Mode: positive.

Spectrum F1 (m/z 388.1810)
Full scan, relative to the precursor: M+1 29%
(127.087, 100) <C6H11N2O+>
(155.082, 89) <C7H11N2O2+>
(70.066, 81) <C4H8N+>
(150.059, 54)
(225.043, 33) <C13H7NO3+•>
(104.053, 23)
(133.032, 21)
(299.062, 20)
(242.114, 19) <C10H16N3O4+>
(145.061, 18) <C5H9N2O3+>
(86.097, 14) <C5H12N+>
(89.060, 14) <C4H9O2+>
(223.064, 14)
(147.077, 14) <C5H11N2O3+>
(226.119, 13) <C10H16N3O3+>
(171.077, 11) <C7H11N2O3+>
(370.173, 11) <C15H24N5O6+ (H2O lost)>
(216.099, 11) <C8H14N3O4+>
(86.061, 11) <C4H8NO+>
(304.865, 10)
(206.005, 10) <C4H4N3O7+>
(260.125, 10) <C10H18N3O5+>
Interpretation: Likely formula C15H25N5O7 ([M+H]+, ion C15H26N5O7+). (p = 0.75). Retention time: 384 s. Collision energy 35.

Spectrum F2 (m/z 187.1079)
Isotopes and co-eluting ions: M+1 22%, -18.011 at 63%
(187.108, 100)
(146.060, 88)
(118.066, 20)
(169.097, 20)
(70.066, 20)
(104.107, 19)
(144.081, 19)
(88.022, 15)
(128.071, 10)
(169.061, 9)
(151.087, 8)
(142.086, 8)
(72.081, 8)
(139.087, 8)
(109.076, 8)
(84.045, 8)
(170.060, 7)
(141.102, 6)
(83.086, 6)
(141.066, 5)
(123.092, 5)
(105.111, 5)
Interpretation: Best ion formula, uncertain: C8H15N2O3+. Possibly formed in the source. Retention time: 385 s. Collision energy 35.

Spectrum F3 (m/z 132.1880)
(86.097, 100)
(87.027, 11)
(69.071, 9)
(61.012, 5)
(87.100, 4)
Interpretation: No confident match or formula. The spectrum may be mixed. Retention time: 385 s. Collision energy 35.

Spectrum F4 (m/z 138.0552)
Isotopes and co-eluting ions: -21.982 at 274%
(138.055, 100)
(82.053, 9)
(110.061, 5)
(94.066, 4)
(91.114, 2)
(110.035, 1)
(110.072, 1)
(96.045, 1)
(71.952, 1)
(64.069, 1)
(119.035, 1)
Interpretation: Composition C7H8NO2+; not identified further. Retention time: 385 s. Collision energy 35.

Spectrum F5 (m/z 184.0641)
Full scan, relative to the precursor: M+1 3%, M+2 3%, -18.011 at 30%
(104.108, 100) <C5H14NO+ choline>
(184.064, 94) <C5H14NO4S+ precursor>
Interpretation: Likely choline sulfate, C[N+](C)(C)CCOS(=O)(=O)[O-] (C5H13NO4S, [M+H]+). Class: Organic sulfuric acids and derivatives. (p = 0.82). Retention time: 386 s. Collision energy 35.
Ranked candidates for C5H13NO4S [M+H]+: 82% choline sulfate, C[N+](C)(C)CCOS(=O)(=O)[O-]; 18% something else

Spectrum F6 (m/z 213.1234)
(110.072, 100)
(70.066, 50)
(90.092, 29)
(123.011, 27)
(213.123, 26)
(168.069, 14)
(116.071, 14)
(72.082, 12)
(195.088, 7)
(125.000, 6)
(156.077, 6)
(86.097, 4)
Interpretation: Likely formula C10H16N2O3 ([M+H]+, ion C10H17N2O3+). The spectrum may be mixed. Retention time: 386 s. Collision energy 35.

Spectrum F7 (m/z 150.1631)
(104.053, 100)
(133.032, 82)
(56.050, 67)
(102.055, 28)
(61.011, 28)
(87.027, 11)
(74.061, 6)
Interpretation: Unknown. The spectrum may be mixed. Retention time: 386 s. Collision energy 35.

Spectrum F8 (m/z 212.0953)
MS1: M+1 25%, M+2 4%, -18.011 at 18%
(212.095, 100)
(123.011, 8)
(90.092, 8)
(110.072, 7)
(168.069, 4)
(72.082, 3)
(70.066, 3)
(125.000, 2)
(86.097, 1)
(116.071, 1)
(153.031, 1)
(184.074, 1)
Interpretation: Low-mass fragments fit 110.072 C5H8N3+, 90.092 C4H12NO+, 86.097 C5H12N+, 72.082 C4H10N+, 70.066 C4H8N+. Often a marker: 110.072 (histidine immonium), 70.066 (proline immonium); isomers are possible. Retention time: 387 s. Collision energy 35.

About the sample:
Organism or sample type: Bacteroides thetaiotaomicron
MS platform: Thermo Q-Exactive HF
Run details: time: 24 h; material: microbial cells; method: HILIC-HRMS; treatment: 13C-labelled inulin tracer; strain: ATCC 29148; sample source: Bacteroides thetaiotaomicron cells
Data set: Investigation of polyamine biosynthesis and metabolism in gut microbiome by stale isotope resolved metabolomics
